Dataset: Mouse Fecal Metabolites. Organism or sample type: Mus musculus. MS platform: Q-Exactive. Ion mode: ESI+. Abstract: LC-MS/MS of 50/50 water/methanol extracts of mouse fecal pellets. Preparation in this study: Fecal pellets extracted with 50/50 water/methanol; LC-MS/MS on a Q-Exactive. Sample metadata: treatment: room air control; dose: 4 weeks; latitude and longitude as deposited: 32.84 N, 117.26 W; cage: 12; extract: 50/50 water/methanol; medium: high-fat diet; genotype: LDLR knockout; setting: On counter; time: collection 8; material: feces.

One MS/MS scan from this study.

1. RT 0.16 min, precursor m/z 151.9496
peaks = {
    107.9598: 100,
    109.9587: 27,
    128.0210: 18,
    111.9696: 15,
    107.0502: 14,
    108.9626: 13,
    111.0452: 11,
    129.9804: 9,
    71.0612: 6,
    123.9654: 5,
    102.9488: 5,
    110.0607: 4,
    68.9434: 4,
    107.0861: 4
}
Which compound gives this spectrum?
Likely inorganic or metal-containing ion. This scan alone may not settle the call. Estimated probability 0.78.
